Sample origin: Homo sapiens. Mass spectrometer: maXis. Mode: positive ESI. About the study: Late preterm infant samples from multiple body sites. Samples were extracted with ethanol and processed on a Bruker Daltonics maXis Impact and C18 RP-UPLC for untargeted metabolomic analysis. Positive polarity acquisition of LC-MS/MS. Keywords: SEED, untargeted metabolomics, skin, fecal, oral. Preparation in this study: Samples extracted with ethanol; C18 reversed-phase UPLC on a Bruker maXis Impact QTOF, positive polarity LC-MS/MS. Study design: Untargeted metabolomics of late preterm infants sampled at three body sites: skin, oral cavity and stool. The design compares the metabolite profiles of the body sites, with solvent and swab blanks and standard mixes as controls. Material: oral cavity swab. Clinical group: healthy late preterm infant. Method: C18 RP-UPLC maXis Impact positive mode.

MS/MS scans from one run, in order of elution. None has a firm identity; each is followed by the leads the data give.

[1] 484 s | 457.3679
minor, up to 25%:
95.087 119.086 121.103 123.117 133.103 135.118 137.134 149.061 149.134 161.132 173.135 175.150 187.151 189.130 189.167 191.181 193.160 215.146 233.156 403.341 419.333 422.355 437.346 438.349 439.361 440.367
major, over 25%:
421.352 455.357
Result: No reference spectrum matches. Ranked ion formulas (unconfirmed): C30H49O3+ (94% of fragment height). Assuming C30H49O3+: peaks explained: 439.361 C30H47O2+, 421.352 C30H45O+, 175.150 C13H19+. Neutral losses: H2O to 439.361.

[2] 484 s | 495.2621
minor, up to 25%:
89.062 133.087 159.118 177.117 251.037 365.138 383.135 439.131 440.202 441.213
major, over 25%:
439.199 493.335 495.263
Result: Ion formula probably C30H40O4P+. This scan alone may not settle the call.

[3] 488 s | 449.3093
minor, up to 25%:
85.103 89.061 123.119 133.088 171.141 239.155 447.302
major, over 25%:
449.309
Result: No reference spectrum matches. No formula scored well. By mass alone: 89.061 C4H9O2+, 85.103 C6H13+.

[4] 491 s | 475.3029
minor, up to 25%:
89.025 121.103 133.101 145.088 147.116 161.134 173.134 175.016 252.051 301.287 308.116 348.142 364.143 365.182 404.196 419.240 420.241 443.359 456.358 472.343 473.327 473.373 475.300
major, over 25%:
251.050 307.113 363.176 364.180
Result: Ion C28H44O4P+, likely [M+H]+ of C28H43O4P; structure open. Class: Organic phosphoric acids and derivatives.
Peak formulas, by exact mass: 475.300 = C28H44O4P+ precursor | 419.240 = C24H36O4P+ (loss of C4H8) | 363.176 = C20H28O4P+ | 307.113 = C16H20O4P+
Chance of each structure for C28H43O4P [M+H]+: 0.30 bis(2,4-ditert-butylphenyl) hydrogen phosphate, CC(C)(C)c1ccc(OP(=O)(O)Oc2ccc(C(C)(C)C)cc2C(C)(C)C)c(C(C)(C)C)c1 | 0.07 bis(2,6-ditert-butylphenyl) hydrogen phosphate, CC(C)(C)c1cccc(C(C)(C)C)c1OP(=O)(O)Oc1c(C(C)(C)C)cccc1C(C)(C)C | 0.04 CC(C)(C)CC(C)(C)c1ccc(OP(=O)(O)Oc2ccc(C(C)(C)CC(C)(C)C)cc2)cc1 | 0.03 bis(3,5-ditert-butylphenyl) hydrogen phosphate, CC(C)(C)c1cc(OP(=O)(O)Oc2cc(C(C)(C)C)cc(C(C)(C)C)c2)cc(C(C)(C)C)c1 | 0.56 none of these

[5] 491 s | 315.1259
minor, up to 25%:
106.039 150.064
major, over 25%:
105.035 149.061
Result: Likely Diethylene glycol dibenzoate, O=C(OCCOCCOC(=O)c1ccccc1)c1ccccc1 or a close isomer (C18H18O5, [M+H]+).
Peak formulas, by exact mass: 149.061 = C9H9O2+ | 105.035 = C7H5O+
Chance of each structure for C18H18O5 [M+H]+: 0.45 Diethylene glycol dibenzoate, O=C(OCCOCCOC(=O)c1ccccc1)c1ccccc1 | 0.55 none of these

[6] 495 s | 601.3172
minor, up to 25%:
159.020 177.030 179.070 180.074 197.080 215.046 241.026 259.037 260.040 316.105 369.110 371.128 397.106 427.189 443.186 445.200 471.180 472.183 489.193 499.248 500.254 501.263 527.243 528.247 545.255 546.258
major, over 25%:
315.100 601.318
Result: Ion C28H51NaO10P+, likely [M+Na]+ of C28H51O10P; structure open. This scan alone may not settle the call.
Peak formulas, by exact mass: 601.318 = C28H51NaO10P+ precursor | 545.255 = C24H43NaO10P+ (loss of C4H8) | 527.243 = C24H41NaO9P+ (loss of C4H10O) | 471.180 = C20H33NaO9P+ | 427.189 = C19H33NaO7P+

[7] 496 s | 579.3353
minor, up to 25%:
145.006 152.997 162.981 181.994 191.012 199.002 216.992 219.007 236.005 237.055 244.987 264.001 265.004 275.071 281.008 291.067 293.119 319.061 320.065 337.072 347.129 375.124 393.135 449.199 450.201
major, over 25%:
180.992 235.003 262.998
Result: Ion formula probably C28H52O10P+. This scan alone may not settle the call.

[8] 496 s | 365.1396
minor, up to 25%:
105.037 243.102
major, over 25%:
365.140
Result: Ion C20H22NaO5+, likely [M+Na]+ of C20H22O5; structure open. This scan alone may not settle the call.

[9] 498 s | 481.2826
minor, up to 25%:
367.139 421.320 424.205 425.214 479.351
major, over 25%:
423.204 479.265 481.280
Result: Ion formula probably C32H37N2O2+. This scan alone may not settle the call.

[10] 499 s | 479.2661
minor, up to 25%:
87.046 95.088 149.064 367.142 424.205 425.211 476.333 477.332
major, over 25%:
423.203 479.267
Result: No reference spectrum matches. No formula scored well. Neutral losses: C4H8 to 423.203. By mass alone: 95.088 C7H11+, 87.046 C4H7O2+.

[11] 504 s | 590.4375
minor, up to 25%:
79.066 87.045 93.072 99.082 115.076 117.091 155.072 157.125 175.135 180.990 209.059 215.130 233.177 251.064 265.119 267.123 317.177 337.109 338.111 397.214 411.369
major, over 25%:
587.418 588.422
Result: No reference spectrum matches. Ranked ion formulas (unconfirmed): C30H60N3O8+ (83% of fragment height).

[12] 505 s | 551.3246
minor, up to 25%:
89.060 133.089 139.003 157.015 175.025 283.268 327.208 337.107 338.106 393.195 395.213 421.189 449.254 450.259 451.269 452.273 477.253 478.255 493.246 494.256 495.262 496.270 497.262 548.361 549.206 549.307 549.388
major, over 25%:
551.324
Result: Ion C33H44FN2O4+, likely [M+H]+ of C33H43FN2O4; structure open. This scan alone may not settle the call.
Peak formulas, by exact mass: 551.324 = C33H44FN2O4+ precursor | 495.262 = C29H36FN2O4+ (loss of C4H8) | 493.246 = C29H34FN2O4+ (loss of C4H10) | 477.253 = C29H34FN2O3+ (loss of C4H10O) | 449.254 = C29H34FO3+ | 421.189 = C25H26FN2O3+ | 395.213 = C24H28FN2O2+ | 393.195 = C24H26FN2O2+
Chance of each structure for C33H43FN2O4 [M+H]+: 0.27 Cc1nc2c(cc(C3CCC(C)(C)CC3)n2C)c(-c2cc(F)c3c(c2C)CCCO3)c1C(OC(C)(C)C)C(=O)O | 0.73 none of these

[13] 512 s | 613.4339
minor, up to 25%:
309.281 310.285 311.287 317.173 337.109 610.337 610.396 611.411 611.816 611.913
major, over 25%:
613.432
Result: Ion formula probably C32H62NaO9+. This ion alone may not settle the call.

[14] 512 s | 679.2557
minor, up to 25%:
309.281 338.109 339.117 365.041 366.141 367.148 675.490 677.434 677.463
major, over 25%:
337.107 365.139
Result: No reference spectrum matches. Ranked ion formulas (unconfirmed): C33H43O15+ (89% of fragment height).

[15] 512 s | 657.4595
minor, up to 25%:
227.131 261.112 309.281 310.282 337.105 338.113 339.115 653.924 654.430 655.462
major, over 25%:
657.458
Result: Ion formula probably C34H66NaO10+. This scan alone may not settle the call.

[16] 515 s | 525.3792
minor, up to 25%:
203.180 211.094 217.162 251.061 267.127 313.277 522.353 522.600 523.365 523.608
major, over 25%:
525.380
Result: Ion formula probably C28H54NaO7+. This scan alone may not settle the call.

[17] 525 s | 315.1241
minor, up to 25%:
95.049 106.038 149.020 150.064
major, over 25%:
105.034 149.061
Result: Likely Diethylene glycol dibenzoate, O=C(OCCOCCOC(=O)c1ccccc1)c1ccccc1 or a close isomer (C18H18O5, [M+H]+).
Peak formulas, by exact mass: 149.061 = C9H9O2+ | 105.034 = C7H5O+
Chance of each structure for C18H18O5 [M+H]+: 0.45 Diethylene glycol dibenzoate, O=C(OCCOCCOC(=O)c1ccccc1)c1ccccc1 | 0.55 none of these

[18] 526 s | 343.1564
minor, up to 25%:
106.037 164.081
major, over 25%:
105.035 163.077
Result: [M+H]+ of C20H22O5; best candidate, uncertain: Di(propylene glycol) dibenzoate, CC(COCC(C)OC(=O)c1ccccc1)OC(=O)c1ccccc1. Class: Benzene and substituted derivatives.
Peak formulas, by exact mass: 163.077 = C10H11O2+ | 105.035 = C7H5O+
Chance of each structure for C20H22O5 [M+H]+: 0.61 Di(propylene glycol) dibenzoate, CC(COCC(C)OC(=O)c1ccccc1)OC(=O)c1ccccc1 | 0.11 2-(2-benzoyloxypropoxy)propyl benzoate, CC(COC(=O)c1ccccc1)OCC(C)OC(=O)c1ccccc1 | 0.10 3-(3-benzoyloxypropoxy)propyl benzoate, O=C(OCCCOCCCOC(=O)c1ccccc1)c1ccccc1 | 0.09 2-(1-benzoyloxypropan-2-yloxy)propyl benzoate, CC(COC(=O)c1ccccc1)OC(C)COC(=O)c1ccccc1 | 0.09 none of these

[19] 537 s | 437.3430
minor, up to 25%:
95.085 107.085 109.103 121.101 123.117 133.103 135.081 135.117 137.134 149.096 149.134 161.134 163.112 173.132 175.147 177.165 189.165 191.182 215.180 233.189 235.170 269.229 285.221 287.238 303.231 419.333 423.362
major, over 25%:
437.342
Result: The ion is C30H45O2+. Class: Prenol lipids. This scan alone may not settle the call.
Peak formulas, by exact mass: 437.342 = C30H45O2+ precursor | 419.333 = C30H43O+ (loss of H2O) | 303.231 = C20H31O2+ | 287.238 = C20H31O+ | 285.221 = C20H29O+ | 269.229 = C20H29+ | 235.170 = C15H23O2+ | 233.189 = C16H25O+ | 215.180 = C16H23+ | 191.182 = C14H23+ | 189.165 = C14H21+ | 177.165 = C13H21+ | 175.147 = C13H19+ | 173.132 = C13H17+ | 163.112 = C11H15O+ | 161.134 = C12H17+ | 149.134 = C11H17+ | 149.096 = C10H13O+ | 137.134 = C10H17+ | 135.117 = C10H15+ | 135.081 = C9H11O+ | 133.103 = C10H13+ | 123.117 = C9H15+ | 121.101 = C9H13+ | 109.103 = C8H13+ | 107.085 = C8H11+ | 95.085 = C7H11+
Chance of each structure for C30H44O2 [M+H]+: 0.05 CC1CCC2(C)CCC3(C)C(=CC(=O)C4C5(C)C=CC(=O)C(C)(C)C5CCC43C)C2C1C (in silico) | 0.05 CC1(C)CCC2(C)CCC3(C)C(=CC(=O)C4C5(C)C=CC(=O)C(C)(C)C5CCC43C)C2C1 (in silico) | 0.90 none of these
